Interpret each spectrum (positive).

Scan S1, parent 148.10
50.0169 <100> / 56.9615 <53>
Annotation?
Reads as inorganic or metal-containing ion. This scan alone may not settle the call. Estimated probability 0.78. It comes off at 511 s.

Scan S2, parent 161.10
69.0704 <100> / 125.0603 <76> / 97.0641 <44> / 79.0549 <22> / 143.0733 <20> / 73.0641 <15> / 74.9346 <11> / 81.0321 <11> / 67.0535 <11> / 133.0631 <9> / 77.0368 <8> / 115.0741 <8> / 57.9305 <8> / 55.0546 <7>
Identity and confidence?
Reads as inorganic or metal-containing ion. This scan alone may not settle the call. Estimated probability 0.78. It comes off at 514 s.

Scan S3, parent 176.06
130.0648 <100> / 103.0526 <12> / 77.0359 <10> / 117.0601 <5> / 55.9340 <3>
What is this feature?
Reads as inorganic or metal-containing ion. This scan alone may not settle the call. Estimated probability 0.78. It comes off at 513 s.

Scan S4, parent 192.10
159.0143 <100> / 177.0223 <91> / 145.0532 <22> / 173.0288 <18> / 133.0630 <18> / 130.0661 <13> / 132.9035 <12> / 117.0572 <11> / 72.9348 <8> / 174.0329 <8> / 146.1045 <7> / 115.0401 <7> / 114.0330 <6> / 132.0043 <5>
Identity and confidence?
Reads as inorganic or metal-containing ion. This scan alone may not settle the call. Estimated probability 0.78. It comes off at 503 s.

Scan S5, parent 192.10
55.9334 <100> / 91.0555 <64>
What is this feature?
Reads as inorganic or metal-containing ion. This scan alone may not settle the call. Estimated probability 0.78. It comes off at 514 s.

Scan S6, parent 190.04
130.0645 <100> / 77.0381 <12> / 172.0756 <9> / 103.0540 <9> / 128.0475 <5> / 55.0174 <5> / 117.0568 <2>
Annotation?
Reads as inorganic or metal-containing ion. This scan alone may not settle the call. Estimated probability 0.78. It comes off at 516 s.

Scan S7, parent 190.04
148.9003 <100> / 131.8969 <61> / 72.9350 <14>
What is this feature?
Reads as inorganic or metal-containing ion. This scan alone may not settle the call. Estimated probability 0.78. It comes off at 511 s.

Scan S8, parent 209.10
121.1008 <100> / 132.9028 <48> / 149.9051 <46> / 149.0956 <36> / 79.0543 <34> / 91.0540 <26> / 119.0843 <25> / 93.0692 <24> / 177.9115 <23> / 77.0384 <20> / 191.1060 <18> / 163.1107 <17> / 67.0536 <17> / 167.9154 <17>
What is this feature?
Reads as inorganic or metal-containing ion. This scan alone may not settle the call. Estimated probability 0.78. It comes off at 505 s.

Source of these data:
Sample origin: Mus musculus
Acquired on: ABI Sciex 5600 TripleTOF
Study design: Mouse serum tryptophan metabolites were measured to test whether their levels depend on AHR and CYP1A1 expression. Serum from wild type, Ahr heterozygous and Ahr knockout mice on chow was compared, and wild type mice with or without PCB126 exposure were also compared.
Treatment: none (chow diet)
Material: serum
Genotype: wild type
This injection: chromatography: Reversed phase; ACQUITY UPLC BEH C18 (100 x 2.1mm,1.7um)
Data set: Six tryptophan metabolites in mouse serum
